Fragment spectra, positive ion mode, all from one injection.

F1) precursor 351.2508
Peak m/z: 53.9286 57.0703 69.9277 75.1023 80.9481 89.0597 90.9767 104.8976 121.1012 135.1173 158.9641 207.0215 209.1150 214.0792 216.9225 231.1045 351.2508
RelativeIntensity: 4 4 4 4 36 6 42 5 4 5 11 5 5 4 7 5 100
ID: Small ions: 135.1173 C10H15+, 121.1012 C9H13+, 89.0597 C4H9O2+, 57.0703 C4H9+. RT = 5.4 min

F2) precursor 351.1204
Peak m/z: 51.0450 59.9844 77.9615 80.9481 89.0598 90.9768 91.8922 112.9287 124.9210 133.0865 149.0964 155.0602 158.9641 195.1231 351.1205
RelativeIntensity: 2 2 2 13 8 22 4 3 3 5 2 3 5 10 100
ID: The ion is C19H20NaO5+. This ion alone may not settle the call. RT = 5.3 min

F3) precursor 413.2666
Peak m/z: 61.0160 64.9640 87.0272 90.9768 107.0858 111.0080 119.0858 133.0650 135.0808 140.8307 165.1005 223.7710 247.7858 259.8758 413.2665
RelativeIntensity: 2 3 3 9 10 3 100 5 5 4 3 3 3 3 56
ion: - - - - [C8H11+] - [C9H11+] [C9H9O+] [C9H11O+] - - - - - [precursor]
ID: Tentatively 7alpha-hydroxy-3-oxo-5beta-cholan-24-oate, CC(CCC(=O)O)C1CCC2C3C(O)CC4CC(=O)CCC4(C)C3CCC12C or a related isomer (C24H38O4, [M+Na]+). RT = 5.0 min.
Chance of each structure for C24H38O4 [M+Na]+: 0.26 7alpha-hydroxy-3-oxo-5beta-cholan-24-oate, CC(CCC(=O)O)C1CCC2C3C(O)CC4CC(=O)CCC4(C)C3CCC12C; 0.17 CC(CCC(=O)O)C1CCC2C3CC(=O)C4CC(O)CCC4(C)C3CCC12C; 0.13 Apocholic acid, CC(CCC(=O)O)C1CCC2=C3CCC4CC(O)CCC4(C)C3CC(O)C21C; 0.07 3beta-Hydroxy-11-oxo-5beta-cholan-24-oic Acid, CC(CCC(=O)O)C1CCC2C3CCC4CC(O)CCC4(C)C3C(=O)CC12C; 0.37 none of these

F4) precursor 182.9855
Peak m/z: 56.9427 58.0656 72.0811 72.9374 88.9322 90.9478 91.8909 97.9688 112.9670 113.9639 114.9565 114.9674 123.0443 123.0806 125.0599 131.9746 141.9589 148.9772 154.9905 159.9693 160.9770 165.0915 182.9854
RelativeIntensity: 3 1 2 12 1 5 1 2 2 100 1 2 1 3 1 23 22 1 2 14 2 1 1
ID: Reads as inorganic or metal-containing ion. RT = 5.2 min

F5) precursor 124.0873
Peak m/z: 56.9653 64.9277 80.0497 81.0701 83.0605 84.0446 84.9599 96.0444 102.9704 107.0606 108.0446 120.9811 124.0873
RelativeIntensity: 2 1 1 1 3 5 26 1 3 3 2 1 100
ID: Ion formula probably C6H10N3+. This spectrum alone may not be enough to confirm it. RT = 5.3 min

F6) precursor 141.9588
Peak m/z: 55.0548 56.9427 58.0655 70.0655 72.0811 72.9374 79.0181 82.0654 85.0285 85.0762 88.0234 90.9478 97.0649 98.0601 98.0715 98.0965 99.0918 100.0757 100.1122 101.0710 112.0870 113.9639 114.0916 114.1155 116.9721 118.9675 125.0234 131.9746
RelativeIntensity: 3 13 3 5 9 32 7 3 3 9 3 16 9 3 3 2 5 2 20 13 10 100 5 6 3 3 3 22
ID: Reads as iron adduct ion (FeC3H4NO2+). A better scan would help confirm this. RT = 5.3 min

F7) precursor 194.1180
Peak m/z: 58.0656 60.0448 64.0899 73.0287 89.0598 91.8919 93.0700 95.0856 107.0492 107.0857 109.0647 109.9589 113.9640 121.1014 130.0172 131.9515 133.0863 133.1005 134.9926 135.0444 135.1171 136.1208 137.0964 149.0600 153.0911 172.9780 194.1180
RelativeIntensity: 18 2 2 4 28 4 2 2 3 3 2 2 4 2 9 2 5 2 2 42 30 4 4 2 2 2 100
ion: [C3H8N+] [C2H6NO+] - [C3H5O2+] - - [C7H9+] [C7H11+ (loss of C4H5NO2)] [C7H7O+ (loss of C4H9NO)] [C8H11+ (loss of C3H5NO2)] - - - - - - - - - [C8H7O2+ (loss of C3H9N)] [C10H15+ (loss of CHNO2)] - [C9H13O+ (loss of C2H3NO)] [C9H9O2+ (loss of C2H7N)] [C9H13O2+ (loss of C2H3N)] - [precursor]
ID: Ion formula probably C11H16NO2+. RT = 5.3 min.
Chance of each structure: 0.30 (3-carboxyphenyl)methyl-trimethylazanium, C[N+](C)(C)Cc1cccc(C(=O)O)c1 as [M]+; 0.17 (4-carboxyphenyl)methyl-trimethylazanium, C[N+](C)(C)Cc1ccc(C(=O)O)cc1 as [M]+; 0.07 1,3-Benzodioxolylbutanamine, CCC(N)Cc1ccc2c(c1)OCO2 as [M+H]+; 0.46 none of these

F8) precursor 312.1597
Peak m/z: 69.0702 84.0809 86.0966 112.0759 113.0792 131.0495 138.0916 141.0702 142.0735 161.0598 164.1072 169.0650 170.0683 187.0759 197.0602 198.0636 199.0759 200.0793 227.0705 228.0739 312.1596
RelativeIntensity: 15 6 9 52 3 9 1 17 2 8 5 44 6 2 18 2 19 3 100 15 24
ion: [C5H9+] [C5H10N+ tetrahydropyridinium (piperidine type)] [C5H12N+] [C6H10NO+] - [C9H7O+] - [C11H9+] - [C10H9O2+] [C10H14NO+] [C12H9O+] - - [C13H9O2+] - [C13H11O2+] - [C14H11O3+ (loss of C5H11N)] - [precursor]
ID: Likely Piperettine, O=C(C=CC=CC=Cc1ccc2c(c1)OCO2)N1CCCCC1 (C19H21NO3, [M+H]+). RT = 5.0 min.
Chance of each structure for C19H21NO3 [M+H]+: 0.72 Piperettine, O=C(C=CC=CC=Cc1ccc2c(c1)OCO2)N1CCCCC1; 0.28 none of these

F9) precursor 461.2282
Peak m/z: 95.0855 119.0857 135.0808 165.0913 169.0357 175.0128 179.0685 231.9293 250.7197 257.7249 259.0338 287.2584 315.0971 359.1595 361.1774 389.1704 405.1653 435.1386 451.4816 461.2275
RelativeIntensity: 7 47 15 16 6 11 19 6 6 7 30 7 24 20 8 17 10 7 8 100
ion: [C7H11+] [C9H11+] [C9H11O+] [C10H13O2+] - [C4H9NaO4P+] [C8H12NaO3+] - - - [C8H13NaO6P+] [C17H35O3+] [C12H21NaO6P+] [C15H29NaO6P+] [C17H30O6P+] [C16H31NaO7P+ (loss of C4H8O)] [C16H31NaO8P+ (loss of C4H8)] - - [precursor]
ID: Ion formula probably C20H39NaO8P+. RT = 5.2 min

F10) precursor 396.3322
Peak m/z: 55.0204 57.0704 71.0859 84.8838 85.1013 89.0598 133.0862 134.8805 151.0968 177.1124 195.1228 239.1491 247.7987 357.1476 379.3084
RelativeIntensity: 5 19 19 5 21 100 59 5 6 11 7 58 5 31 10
ion: - [C4H9+] [C5H11+] - [C6H13+] [C4H9O2+] [C6H13O3+] - [C6H15O4+] [C8H17O4+] [C8H19O5+] [C10H23O6+] - - -
ID: Tentatively 2-[2-[2-[2-(2-decoxyethoxy)ethoxy]ethoxy]ethoxy]ethanol, CCCCCCCCCCOCCOCCOCCOCCOCCO or a related isomer (C20H42O6, [M+NH4]+). Likely class: Organooxygen compounds. RT = 5.4 min.
Chance of each structure for C20H42O6 [M+NH4]+: 0.65 2-[2-[2-[2-(2-decoxyethoxy)ethoxy]ethoxy]ethoxy]ethanol, CCCCCCCCCCOCCOCCOCCOCCOCCO; 0.35 none of these

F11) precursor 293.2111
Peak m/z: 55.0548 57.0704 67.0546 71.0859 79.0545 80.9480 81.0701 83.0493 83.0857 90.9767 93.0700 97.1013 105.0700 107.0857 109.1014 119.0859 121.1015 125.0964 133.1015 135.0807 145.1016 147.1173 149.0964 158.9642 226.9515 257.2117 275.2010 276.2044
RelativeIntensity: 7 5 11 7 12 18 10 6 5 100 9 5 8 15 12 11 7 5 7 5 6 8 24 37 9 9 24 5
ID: The ion is C18H29O3+. Much of the strong signal is not assigned to this ion. RT = 5.4 min

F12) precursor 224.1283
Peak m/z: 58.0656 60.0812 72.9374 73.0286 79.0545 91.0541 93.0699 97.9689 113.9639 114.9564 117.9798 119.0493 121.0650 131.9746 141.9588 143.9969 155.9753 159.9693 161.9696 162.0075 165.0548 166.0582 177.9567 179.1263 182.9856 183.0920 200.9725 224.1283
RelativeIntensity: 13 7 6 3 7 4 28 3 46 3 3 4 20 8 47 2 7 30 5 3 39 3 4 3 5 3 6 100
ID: The ion is C12H18NO3+. A better scan would help confirm this. RT = 5.3 min

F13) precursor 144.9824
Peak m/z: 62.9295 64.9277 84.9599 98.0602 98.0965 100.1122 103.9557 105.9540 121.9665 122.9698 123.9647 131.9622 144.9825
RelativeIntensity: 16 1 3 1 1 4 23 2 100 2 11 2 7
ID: Reads as inorganic or metal-containing ion. RT = 5.1 min

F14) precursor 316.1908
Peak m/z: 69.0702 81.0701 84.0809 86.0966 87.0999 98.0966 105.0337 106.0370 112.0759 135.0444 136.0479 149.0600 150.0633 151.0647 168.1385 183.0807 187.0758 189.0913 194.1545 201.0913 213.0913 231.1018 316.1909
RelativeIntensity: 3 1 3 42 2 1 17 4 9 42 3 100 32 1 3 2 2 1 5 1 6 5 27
ion: - - - [C5H12N+] - - [C7H5O+] - [C6H10NO+] [C8H7O2+] - [C9H9O2+] - - - - - - [C12H20NO+] - [C14H13O2+] [C14H15O3+ (loss of C5H11N)] [precursor]
ID: C19H26NO3+; most likely C19H25NO3 as [M+H]+. No structure assigned. A better scan would help confirm this. RT = 5.1 min.
Chance of each structure for C19H25NO3 [M+H]+: 0.35 N-de(phenylethyl)isohericerin, COc1cc2c(c(O)c1CC=C(C)CCC=C(C)C)CNC2=O; 0.12 COc1cc2c(c(O)c1CC=C(C)CCC=C(C)C)C(=O)NC2; 0.53 none of these

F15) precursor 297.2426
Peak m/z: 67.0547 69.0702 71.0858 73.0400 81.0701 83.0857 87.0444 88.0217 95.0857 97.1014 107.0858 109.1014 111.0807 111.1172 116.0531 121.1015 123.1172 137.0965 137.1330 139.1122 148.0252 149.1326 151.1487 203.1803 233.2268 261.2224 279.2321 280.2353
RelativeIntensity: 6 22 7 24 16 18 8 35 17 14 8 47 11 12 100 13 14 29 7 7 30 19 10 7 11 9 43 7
ion: [C5H7+] [C5H9+] [C5H11+] - [C6H9+] [C6H11+] [C4H7O2+] - [C7H11+] [C7H13+] [C8H11+] [C8H13+] [C7H11O+] [C8H15+] - [C9H13+] [C9H15+] [C9H13O+] [C10H17+] [C9H15O+] - [C11H17+] [C11H19+] [C15H23+ (loss of C3H10O3)] [C17H29+ (loss of CH2O2 + H2O)] [C18H29O+ (loss of 2 H2O)] [C18H31O2+ (loss of H2O)] -
ID: The ion is C18H33O3+. RT = 5.4 min

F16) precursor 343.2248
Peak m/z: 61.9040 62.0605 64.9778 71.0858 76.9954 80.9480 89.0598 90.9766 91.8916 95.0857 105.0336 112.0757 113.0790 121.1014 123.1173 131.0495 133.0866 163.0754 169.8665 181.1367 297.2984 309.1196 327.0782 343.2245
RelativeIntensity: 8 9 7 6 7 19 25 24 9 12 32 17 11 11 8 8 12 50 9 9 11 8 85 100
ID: Ion formula probably C20H32NaO3+. A better scan would help confirm this. RT = 5.4 min

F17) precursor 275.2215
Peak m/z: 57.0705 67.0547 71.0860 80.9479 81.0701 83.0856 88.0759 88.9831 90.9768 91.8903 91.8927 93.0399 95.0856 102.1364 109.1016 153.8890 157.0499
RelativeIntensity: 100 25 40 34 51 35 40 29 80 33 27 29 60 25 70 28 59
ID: Lipid MG 12:0 (C15H30O4, [M+H]+); chains and positions are not fixed. RT = 5.4 min

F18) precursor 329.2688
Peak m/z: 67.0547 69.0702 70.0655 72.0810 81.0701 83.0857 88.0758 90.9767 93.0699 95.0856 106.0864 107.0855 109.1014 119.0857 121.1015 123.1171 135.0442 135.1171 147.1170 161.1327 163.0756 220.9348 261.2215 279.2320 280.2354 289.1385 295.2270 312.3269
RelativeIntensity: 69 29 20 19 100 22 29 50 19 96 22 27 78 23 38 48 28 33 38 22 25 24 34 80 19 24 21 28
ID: Small ions: 123.1171 C9H15+, 121.1015 C9H13+, 119.0857 C9H11+, 109.1014 C8H13+, 107.0855 C8H11+, 106.0864 C4H12NO2+, 95.0856 C7H11+, 93.0699 C7H9+, 88.0758 C4H10NO+, 83.0857 C6H11+, 81.0701 C6H9+, 72.0810 C4H10N+, 70.0655 C4H8N+, 69.0702 C5H9+, 67.0547 C5H7+. Possible markers: 70.0655 (proline immonium). RT = 5.4 min

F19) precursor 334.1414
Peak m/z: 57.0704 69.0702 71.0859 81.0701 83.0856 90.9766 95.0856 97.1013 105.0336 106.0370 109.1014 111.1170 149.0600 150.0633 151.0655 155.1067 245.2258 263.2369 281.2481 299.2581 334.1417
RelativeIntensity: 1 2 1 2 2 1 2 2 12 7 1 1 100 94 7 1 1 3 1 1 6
ion: - - - - - - - - [C7H5O+] - - - [C9H9O2+] - - - - - - - [precursor]
ID: Tentatively Piperettine, O=C(C=CC=CC=Cc1ccc2c(c1)OCO2)N1CCCCC1 (C19H21NO3, [M+Na]+). This ion alone may not settle the call. RT = 5.0 min

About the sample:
Organism or sample type: Homo sapiens
Mass spectrometer: Q Exactive
Study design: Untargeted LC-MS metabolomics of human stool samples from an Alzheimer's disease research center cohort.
Material: stool
Title: U19 Stanford ADRC Samples
Tags: metabolomics, stool samples
